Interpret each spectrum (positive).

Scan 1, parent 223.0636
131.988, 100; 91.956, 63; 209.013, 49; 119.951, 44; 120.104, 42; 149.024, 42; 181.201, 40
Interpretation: Reads as iron adduct ion (FeC8H18NONa+). Eluted at 13.6 min.

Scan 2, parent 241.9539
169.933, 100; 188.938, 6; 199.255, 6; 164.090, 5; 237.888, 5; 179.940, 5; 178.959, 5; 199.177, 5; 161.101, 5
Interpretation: Reads as inorganic or metal-containing ion. Eluted at 13.5 min.

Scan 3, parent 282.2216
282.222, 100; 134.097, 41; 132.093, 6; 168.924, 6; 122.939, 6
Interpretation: C20H28N+; most likely C20H27N as [M+H]+. No structure assigned. Eluted at 13.5 min.
Peak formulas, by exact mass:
- m/z 134.097 C9H12N+
- m/z 282.222 C20H28N+ precursor

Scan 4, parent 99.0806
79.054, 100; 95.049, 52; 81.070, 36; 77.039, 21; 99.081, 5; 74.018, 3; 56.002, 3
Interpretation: C6H11O+; most likely C6H10O as [M+H]+. No structure assigned. Eluted at 13.5 min.

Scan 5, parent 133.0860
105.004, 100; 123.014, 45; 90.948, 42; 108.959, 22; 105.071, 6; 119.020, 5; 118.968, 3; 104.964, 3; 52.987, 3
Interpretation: Ion formula probably C6H13O3+. Much of the strong signal is not assigned to this ion. Eluted at 13.4 min.

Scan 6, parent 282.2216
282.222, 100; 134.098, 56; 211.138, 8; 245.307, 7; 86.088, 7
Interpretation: C20H28N+; most likely C20H27N as [M+H]+. No structure assigned. Eluted at 13.6 min.
Peak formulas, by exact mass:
- m/z 134.098 C9H12N+
- m/z 282.222 C20H28N+ precursor

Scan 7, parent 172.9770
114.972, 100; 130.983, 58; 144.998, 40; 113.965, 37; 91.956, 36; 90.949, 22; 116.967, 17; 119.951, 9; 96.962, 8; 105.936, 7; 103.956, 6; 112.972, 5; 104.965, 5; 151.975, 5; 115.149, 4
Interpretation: Reads as inorganic or metal-containing ion. Eluted at 13.5 min.

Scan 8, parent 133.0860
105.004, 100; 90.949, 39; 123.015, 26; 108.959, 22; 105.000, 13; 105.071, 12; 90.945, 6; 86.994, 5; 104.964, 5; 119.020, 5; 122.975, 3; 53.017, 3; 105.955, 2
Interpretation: C6H13O3+; most likely C6H12O3 as [M+H]+. No structure assigned. Much of the strong signal is not assigned to this ion. Eluted at 13.5 min.

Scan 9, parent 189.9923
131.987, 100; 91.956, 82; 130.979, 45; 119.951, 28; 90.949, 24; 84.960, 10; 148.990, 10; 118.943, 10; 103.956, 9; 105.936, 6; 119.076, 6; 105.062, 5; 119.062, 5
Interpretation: Reads as inorganic or metal-containing ion. Eluted at 13.4 min.

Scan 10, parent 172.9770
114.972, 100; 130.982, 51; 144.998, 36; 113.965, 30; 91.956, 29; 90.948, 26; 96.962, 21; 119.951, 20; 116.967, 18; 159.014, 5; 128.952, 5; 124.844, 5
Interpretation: Reads as inorganic or metal-containing ion. Eluted at 13.4 min.

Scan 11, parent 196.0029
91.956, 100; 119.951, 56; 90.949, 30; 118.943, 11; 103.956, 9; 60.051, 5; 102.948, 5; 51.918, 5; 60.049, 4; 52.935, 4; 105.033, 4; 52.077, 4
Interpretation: Reads as inorganic or metal-containing ion. Eluted at 13.5 min.

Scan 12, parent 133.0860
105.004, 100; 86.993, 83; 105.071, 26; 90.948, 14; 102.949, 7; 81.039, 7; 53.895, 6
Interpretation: Ion formula probably C6H13O3+. Much of the strong signal is not assigned to this ion. Eluted at 13.6 min.

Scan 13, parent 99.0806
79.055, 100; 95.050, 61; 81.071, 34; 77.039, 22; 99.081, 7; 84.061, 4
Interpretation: C6H11O+; most likely C6H10O as [M+H]+. No structure assigned. Eluted at 13.4 min.

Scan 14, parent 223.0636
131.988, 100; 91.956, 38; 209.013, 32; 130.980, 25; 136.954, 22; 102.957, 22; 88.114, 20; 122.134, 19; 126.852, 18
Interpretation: Reads as iron adduct ion (FeC8H15N4+). Eluted at 13.4 min.

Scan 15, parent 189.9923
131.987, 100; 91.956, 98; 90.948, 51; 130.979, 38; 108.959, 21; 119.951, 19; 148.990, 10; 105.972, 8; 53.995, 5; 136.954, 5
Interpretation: Reads as inorganic or metal-containing ion. Eluted at 13.6 min.

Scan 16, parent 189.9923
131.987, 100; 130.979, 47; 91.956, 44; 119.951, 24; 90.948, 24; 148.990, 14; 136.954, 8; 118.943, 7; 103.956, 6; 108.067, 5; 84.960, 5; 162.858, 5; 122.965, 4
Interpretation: Reads as inorganic or metal-containing ion. Eluted at 13.5 min.

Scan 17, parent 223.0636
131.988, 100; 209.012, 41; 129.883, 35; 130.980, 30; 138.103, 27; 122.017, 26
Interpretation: Reads as iron adduct ion (FeC8H15N4+). Eluted at 13.5 min.

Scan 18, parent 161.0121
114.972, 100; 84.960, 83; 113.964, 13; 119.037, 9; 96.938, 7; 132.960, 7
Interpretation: Reads as inorganic or metal-containing ion. Eluted at 13.6 min.

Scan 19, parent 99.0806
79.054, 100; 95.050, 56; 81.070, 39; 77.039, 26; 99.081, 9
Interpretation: C6H11O+; most likely C6H10O as [M+H]+. No structure assigned. Eluted at 13.5 min.

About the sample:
Mass spectrometer: Thermo Fusion
Material: metabolite standards
Run type: standard
Study: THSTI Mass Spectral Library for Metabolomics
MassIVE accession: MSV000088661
